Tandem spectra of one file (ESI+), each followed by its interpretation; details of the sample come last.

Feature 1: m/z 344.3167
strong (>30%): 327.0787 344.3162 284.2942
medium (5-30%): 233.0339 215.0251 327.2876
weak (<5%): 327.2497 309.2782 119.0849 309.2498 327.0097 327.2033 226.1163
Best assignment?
C20H42NO3+; most likely C20H41NO3 as [M+H]+. No structure assigned. RT = 91 s

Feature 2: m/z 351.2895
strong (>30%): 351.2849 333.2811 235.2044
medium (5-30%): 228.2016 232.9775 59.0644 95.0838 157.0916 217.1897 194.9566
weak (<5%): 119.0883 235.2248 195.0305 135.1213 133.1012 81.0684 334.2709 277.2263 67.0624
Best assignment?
Mass differences fit H2O to 333.2811. Candidate ion formulas, none certain: C22H39O3+ (31% of fragment height). The first would be C22H38O3 as [M+H]+. Under C22H39O3+: peaks explained: 333.2811 C22H37O2+, 235.2044 C16H27O+, 133.1012 C10H13+. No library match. RT = 91 s

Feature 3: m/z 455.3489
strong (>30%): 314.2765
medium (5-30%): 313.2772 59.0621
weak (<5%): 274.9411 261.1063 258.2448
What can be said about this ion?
Ion formula probably C25H47N2O5+. This ion alone may not settle the call. RT = 97 s

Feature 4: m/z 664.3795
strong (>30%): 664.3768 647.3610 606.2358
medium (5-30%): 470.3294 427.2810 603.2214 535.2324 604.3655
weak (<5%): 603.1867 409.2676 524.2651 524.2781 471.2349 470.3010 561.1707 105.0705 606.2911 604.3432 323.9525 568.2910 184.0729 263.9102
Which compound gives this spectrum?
Mass differences fit NH3 to 647.3610, C2H4O2 to 604.3655. Low-mass fragments fit 105.0705 C8H9+. No confident formula. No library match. RT = 135 s

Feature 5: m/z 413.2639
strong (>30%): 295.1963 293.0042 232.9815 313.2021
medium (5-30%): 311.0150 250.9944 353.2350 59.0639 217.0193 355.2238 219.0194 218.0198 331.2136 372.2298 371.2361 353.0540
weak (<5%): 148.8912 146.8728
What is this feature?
Ion formula C24H38NaO4+; adduct and structure open. Much of the strong signal is not assigned to this ion. RT = 137 s

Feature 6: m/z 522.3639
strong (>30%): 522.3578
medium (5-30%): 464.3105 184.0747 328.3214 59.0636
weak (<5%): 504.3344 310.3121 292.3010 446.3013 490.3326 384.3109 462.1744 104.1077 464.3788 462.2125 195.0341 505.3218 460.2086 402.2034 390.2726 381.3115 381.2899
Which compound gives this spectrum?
Low-mass fragments fit 104.1077 C5H14NO+. No confident formula. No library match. RT = 138 s

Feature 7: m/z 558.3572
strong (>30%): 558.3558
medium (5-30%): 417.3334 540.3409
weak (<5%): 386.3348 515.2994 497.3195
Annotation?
Ion formula C29H53NO7P+; adduct and structure open. A better scan would help confirm this. RT = 158 s

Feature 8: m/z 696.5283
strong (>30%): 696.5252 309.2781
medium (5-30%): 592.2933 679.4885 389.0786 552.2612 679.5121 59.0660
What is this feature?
Ion formula probably C36H74NO11+. A better scan would help confirm this. RT = 177 s

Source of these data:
Organism: Mus musculus
This injection: health: control; material: Sciatic Nerve; method: positive ion mode; genotype: db/m control
Title: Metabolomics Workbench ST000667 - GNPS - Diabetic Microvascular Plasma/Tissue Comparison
